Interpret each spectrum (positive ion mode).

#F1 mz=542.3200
104.107 40 <C5H14NO+>, 146.982 7 <C2H5NaO4P+>, 337.274 3, 359.256 1, 483.248 100 <C23H41NaO7P+ (C3H9N lost)>, 542.321 29 <C26H50NNaO7P+ (precursor)>
ID: C26H50NNaO7P+; most likely C26H50NO7P as [M+Na]+. No structure assigned. Elutes at 6.8 min.

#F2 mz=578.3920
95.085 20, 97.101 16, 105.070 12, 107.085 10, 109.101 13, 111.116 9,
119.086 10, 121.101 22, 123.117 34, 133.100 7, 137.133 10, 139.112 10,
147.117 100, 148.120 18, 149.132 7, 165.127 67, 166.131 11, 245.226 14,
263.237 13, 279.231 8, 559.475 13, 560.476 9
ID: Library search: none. No confident formula. Small ions: 165.127 C11H17O+, 149.132 C11H17+, 147.117 C11H15+, 139.112 C9H15O+, 137.133 C10H17+, 123.117 C9H15+, 121.101 C9H13+, 119.086 C9H11+, 111.116 C8H15+, 109.101 C8H13+, 107.085 C8H11+, 105.070 C8H9+, 97.101 C7H13+, 95.085 C7H11+. Elutes at 7.0 min.

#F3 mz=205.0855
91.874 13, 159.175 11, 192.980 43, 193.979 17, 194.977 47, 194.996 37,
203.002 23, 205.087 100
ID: Tentative composition C12H13O3+. This scan alone may not settle the call. Elutes at 6.6 min.

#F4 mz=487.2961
263.046 1, 319.109 18 <C17H20O4P+ (C12H24 lost)>, 375.172 100 <C21H28O4P+ (C8H16 lost)>, 431.234 17 <C25H36O4P+ (C4H8 lost)>, 487.298 1 <C29H44O4P+ (precursor)>
ID: Tentatively CC(C)(C)c1cc2c(c(C(C)(C)C)c1)OP(=O)(O)Oc1c(cc(C(C)(C)C)cc1C(C)(C)C)C2 (C29H43O4P, [M+H]+). Elutes at 5.9 min.
Structure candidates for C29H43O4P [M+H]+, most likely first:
  CC(C)(C)c1cc2c(c(C(C)(C)C)c1)OP(=O)(O)Oc1c(cc(C(C)(C)C)cc1C(C)(C)C)C2 54%
  CC(C)(C)c1ccc2c(C(C)(C)C)c1Cc1c(C(C)(C)C)ccc(c1C(C)(C)C)OP(=O)(O)O2 4%
  COP1(=O)Oc2c(cc(C(C)(C)C)cc2C(C)(C)C)-c2cc(C(C)(C)C)cc(C(C)(C)C)c2O1 4%
  CC(C)(C)c1cc2c(c(C(C)(C)C)c1)Cc1c(cc(C(C)(C)C)cc1C(C)(C)C)OP(=O)(O)O2 4%
  something else 34%

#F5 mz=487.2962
263.046 1, 319.109 17 <C17H20O4P+ (C12H24 lost)>, 375.172 100 <C21H28O4P+ (C8H16 lost)>, 431.234 16 <C25H36O4P+ (C4H8 lost)>
ID: Tentatively CC(C)(C)c1cc2c(c(C(C)(C)C)c1)OP(=O)(O)Oc1c(cc(C(C)(C)C)cc1C(C)(C)C)C2 (C29H43O4P, [M+H]+). Elutes at 6.1 min.
Structure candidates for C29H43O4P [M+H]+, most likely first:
  CC(C)(C)c1cc2c(c(C(C)(C)C)c1)OP(=O)(O)Oc1c(cc(C(C)(C)C)cc1C(C)(C)C)C2 54%
  CC(C)(C)c1ccc2c(C(C)(C)C)c1Cc1c(C(C)(C)C)ccc(c1C(C)(C)C)OP(=O)(O)O2 4%
  COP1(=O)Oc2c(cc(C(C)(C)C)cc2C(C)(C)C)-c2cc(C(C)(C)C)cc(C(C)(C)C)c2O1 4%
  CC(C)(C)c1cc2c(c(C(C)(C)C)c1)Cc1c(cc(C(C)(C)C)cc1C(C)(C)C)OP(=O)(O)O2 4%
  something else 34%

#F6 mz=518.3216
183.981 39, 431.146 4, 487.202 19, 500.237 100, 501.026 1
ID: Ion formula C26H49NO7P+; adduct and structure open. This scan alone may not settle the call. Much of the strong signal is not assigned to this ion. Elutes at 6.0 min.

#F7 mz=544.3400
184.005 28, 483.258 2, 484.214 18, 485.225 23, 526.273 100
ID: Ion formula C28H51NO7P+; adduct and structure open. This scan alone may not settle the call. Much of the strong signal is not assigned to this ion. Elutes at 6.9 min.

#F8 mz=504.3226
319.109 7 <C17H20O4P+ (C12H27N lost)>, 375.172 100 <C21H28O4P+ (C8H19N lost)>, 431.234 73 <C25H36O4P+ (C4H11N lost)>, 487.297 22 <C29H44O4P+ (NH3 lost)>
ID: Tentative composition C29H47NO4P+. Elutes at 5.7 min.
Structure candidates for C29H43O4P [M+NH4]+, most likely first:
  CC(C)(C)c1cc2c(c(C(C)(C)C)c1)OP(=O)(O)Oc1c(cc(C(C)(C)C)cc1C(C)(C)C)C2 47%
  something else 53%

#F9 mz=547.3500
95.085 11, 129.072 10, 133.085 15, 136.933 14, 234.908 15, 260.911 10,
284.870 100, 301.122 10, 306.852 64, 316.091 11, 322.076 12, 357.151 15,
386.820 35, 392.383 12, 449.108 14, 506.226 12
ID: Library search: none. No confident formula. Small ions: 133.085 C6H13O3+, 95.085 C7H11+. Elutes at 5.5 min.

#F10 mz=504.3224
319.109 7 <C17H20O4P+ (C12H27N lost)>, 375.172 100 <C21H28O4P+ (C8H19N lost)>, 431.234 70 <C25H36O4P+ (C4H11N lost)>, 487.297 23 <C29H44O4P+ (NH3 lost)>
ID: Tentative composition C29H47NO4P+. Elutes at 5.5 min.
Structure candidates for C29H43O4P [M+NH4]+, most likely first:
  CC(C)(C)c1cc2c(c(C(C)(C)C)c1)OP(=O)(O)Oc1c(cc(C(C)(C)C)cc1C(C)(C)C)C2 47%
  something else 53%

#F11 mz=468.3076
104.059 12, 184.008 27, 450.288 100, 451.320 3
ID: Ion formula C22H47NO7P+; adduct and structure open. This scan alone may not settle the call. Much of the strong signal is not assigned to this ion. Elutes at 6.4 min.

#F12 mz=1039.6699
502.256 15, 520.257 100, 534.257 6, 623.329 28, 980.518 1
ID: Tentative composition C52H101N2O14P2+. This scan alone may not settle the call. Much of the strong signal is not assigned to this ion. Elutes at 6.8 min.

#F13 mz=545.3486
104.107 2, 108.993 1, 184.073 100 <C5H15NO4P+>, 185.077 23, 221.124 1, 279.274 1,
352.730 1, 365.274 1, 439.075 1, 484.192 2, 485.098 1, 527.406 2
ID: Tentative composition C31H50N2O4P+. Another ion of the same compound would help confirm this. Elutes at 6.2 min.

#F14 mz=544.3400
104.107 51 <C5H14NO+>, 105.110 4, 125.000 2, 146.982 3, 184.073 100 <C5H15NO4P+>, 258.110 2,
483.247 2, 484.252 23, 485.254 25, 526.329 7 <C28H49NO6P+ (H2O lost)>, 544.339 16 <C28H51NO7P+ (precursor)>
ID: Probably LPC 20:4, C28H50NO7P, as [M+H]+. Elutes at 6.9 min.

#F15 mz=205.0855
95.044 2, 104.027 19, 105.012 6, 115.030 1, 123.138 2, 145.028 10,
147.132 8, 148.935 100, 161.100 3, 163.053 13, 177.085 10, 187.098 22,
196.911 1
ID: Tentative composition C12H13O3+. This scan alone may not settle the call. Much of the strong signal is not assigned to this ion. Elutes at 5.6 min.

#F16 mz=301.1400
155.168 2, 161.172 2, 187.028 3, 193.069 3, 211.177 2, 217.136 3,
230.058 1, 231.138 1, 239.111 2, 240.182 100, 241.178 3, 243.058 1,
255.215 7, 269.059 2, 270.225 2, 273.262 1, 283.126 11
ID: Ion formula C16H22NaO4+; adduct and structure open. Another ion of the same compound would help confirm this. Elutes at 5.8 min.

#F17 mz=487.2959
263.045 1, 319.109 18 <C17H20O4P+ (C12H24 lost)>, 375.172 100 <C21H28O4P+ (C8H16 lost)>, 431.234 16 <C25H36O4P+ (C4H8 lost)>
ID: Tentatively CC(C)(C)c1cc2c(c(C(C)(C)C)c1)OP(=O)(O)Oc1c(cc(C(C)(C)C)cc1C(C)(C)C)C2 (C29H43O4P, [M+H]+). Elutes at 5.6 min.
Structure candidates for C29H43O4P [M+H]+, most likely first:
  CC(C)(C)c1cc2c(c(C(C)(C)C)c1)OP(=O)(O)Oc1c(cc(C(C)(C)C)cc1C(C)(C)C)C2 54%
  CC(C)(C)c1ccc2c(C(C)(C)C)c1Cc1c(C(C)(C)C)ccc(c1C(C)(C)C)OP(=O)(O)O2 4%
  COP1(=O)Oc2c(cc(C(C)(C)C)cc2C(C)(C)C)-c2cc(C(C)(C)C)cc(C(C)(C)C)c2O1 4%
  CC(C)(C)c1cc2c(c(C(C)(C)C)c1)Cc1c(cc(C(C)(C)C)cc1C(C)(C)C)OP(=O)(O)O2 4%
  something else 34%

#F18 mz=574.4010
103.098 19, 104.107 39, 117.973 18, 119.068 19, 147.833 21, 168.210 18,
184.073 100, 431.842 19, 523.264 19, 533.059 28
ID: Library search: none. No confident formula. Small ions: 104.107 C5H14NO+, 103.098 C3H11N4+. Elutes at 5.4 min.

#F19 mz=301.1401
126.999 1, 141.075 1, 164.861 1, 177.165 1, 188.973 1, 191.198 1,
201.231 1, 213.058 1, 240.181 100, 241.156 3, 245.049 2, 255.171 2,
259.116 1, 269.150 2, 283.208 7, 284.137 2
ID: Ion formula C16H22NaO4+; adduct and structure open. Another ion of the same compound would help confirm this. Elutes at 6.4 min.

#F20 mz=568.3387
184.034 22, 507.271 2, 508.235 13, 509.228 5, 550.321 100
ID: Ion formula C30H51NO7P+; adduct and structure open. This scan alone may not settle the call. Elutes at 6.5 min.

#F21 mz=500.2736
120.966 4, 145.998 2, 164.008 2, 176.992 1, 195.003 4, 337.274 10 <C21H37O3+ (C2H7NNaO4P lost)>,
359.256 2, 377.266 3, 439.222 14 <C21H37NaO6P+ (C2H7NO lost)>, 457.232 100 <C21H39NaO7P+ (C2H5N lost)>
ID: Tentatively the lipid LPE 18:2 (C23H44NO7P, [M+Na]+). Elutes at 7.0 min.

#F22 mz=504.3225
319.109 7 <C17H20O4P+ (C12H27N lost)>, 375.172 100 <C21H28O4P+ (C8H19N lost)>, 431.234 70 <C25H36O4P+ (C4H11N lost)>, 487.296 23 <C29H44O4P+ (NH3 lost)>
ID: Tentative composition C29H47NO4P+. Elutes at 5.9 min.
Structure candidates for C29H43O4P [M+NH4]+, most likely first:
  CC(C)(C)c1cc2c(c(C(C)(C)C)c1)OP(=O)(O)Oc1c(cc(C(C)(C)C)cc1C(C)(C)C)C2 47%
  something else 53%

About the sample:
Mass spectrometer: LTQ Velos ETD
Run type: pooled QC
Method: LC-MS/MS lipidomics, positive mode
Title: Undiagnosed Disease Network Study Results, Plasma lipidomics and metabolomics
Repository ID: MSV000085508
